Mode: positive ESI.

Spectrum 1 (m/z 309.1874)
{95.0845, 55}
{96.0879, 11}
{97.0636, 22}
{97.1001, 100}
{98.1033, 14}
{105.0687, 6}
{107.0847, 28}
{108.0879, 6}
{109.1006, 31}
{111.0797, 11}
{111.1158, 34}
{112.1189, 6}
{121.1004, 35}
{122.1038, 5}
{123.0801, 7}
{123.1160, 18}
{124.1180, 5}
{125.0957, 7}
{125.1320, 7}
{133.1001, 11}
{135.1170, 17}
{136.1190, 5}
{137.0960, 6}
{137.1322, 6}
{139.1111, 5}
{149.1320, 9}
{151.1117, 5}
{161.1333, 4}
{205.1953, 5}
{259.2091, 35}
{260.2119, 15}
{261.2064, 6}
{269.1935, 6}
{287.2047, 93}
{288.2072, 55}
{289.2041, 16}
Small ions: 137.1322 C10H17+, 135.1170 C10H15+, 125.1320 C9H17+, 111.1158 C8H15+, 97.1001 C7H13+. Eluted at 520 s.

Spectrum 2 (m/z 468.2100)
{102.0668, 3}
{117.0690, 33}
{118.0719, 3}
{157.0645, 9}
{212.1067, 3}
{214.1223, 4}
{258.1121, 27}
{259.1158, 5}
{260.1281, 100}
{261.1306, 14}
Tentative composition C25H30N3O6+. Estimated probability 0.51. Eluted at 515 s.
Peaks: 117.0690 C9H9+; 157.0645 C11H9O+; 258.1121 C15H16NO3+; 260.1281 C15H18NO3+
Chance of each structure for C25H29N3O6 [M+H]+: CCOC(=O)C(CCc1ccccc1)N(N=O)C(C)C(=O)N1Cc2ccccc2CC1C(=O)O 19%; none of these 81%

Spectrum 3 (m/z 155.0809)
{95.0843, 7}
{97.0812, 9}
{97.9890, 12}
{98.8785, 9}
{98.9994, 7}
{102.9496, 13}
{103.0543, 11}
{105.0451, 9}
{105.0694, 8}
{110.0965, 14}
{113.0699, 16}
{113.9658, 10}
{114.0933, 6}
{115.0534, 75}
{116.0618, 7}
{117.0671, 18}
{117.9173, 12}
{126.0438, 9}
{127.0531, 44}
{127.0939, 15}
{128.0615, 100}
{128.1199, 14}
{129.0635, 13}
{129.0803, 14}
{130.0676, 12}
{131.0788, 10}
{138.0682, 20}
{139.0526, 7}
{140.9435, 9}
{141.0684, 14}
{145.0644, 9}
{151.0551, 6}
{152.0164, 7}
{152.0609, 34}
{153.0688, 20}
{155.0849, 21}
Precursor loses C2H2O to 113.0699. Eluted at 509 s.

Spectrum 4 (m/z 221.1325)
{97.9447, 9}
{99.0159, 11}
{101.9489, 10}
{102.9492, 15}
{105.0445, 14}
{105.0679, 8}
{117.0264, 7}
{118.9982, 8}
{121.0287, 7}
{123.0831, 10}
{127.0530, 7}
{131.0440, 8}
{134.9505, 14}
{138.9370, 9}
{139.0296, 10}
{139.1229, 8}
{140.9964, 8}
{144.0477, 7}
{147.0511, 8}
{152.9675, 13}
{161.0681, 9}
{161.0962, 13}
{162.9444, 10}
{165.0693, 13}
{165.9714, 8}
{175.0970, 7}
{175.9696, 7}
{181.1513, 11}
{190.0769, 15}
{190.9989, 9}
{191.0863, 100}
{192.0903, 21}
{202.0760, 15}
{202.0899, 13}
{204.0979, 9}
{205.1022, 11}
Precursor loses C4H8 to 165.0693. Tentative formulas, best first: C17H17+, score 0.68. If C17H17+: assigned ions: 205.1022 C16H13+, 191.0863 C15H11+, 165.0693 C13H9+, 127.0530 C10H7+, 105.0679 C8H9+. Eluted at 618 s.

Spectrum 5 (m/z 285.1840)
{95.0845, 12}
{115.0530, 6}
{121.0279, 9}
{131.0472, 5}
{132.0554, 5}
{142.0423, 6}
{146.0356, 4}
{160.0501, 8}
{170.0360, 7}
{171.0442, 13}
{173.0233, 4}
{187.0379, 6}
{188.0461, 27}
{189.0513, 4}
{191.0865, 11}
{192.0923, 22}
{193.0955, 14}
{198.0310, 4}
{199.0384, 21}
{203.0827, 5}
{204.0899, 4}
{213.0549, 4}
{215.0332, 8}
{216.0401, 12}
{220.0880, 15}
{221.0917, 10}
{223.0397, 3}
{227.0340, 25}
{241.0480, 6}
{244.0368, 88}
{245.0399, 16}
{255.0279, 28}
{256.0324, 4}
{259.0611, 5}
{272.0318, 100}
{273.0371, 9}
Reads as metal adduct ion. Estimated probability 0.69. Eluted at 496 s.

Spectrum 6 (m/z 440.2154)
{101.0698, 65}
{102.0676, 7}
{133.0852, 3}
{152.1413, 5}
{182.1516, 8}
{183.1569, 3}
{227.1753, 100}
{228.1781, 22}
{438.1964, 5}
Tentative composition C22H35NO6P+. This ion alone may not settle the call. Some main peaks are unassigned, so the spectrum may be mixed. Eluted at 524 s.

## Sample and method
Species: Photorhabdus or Xenorhabdus
Mass spectrometer: impact
Preparation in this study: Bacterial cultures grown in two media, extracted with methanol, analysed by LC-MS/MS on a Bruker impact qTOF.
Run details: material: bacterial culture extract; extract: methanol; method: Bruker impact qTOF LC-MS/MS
Project: PhotoXeno Thai screen
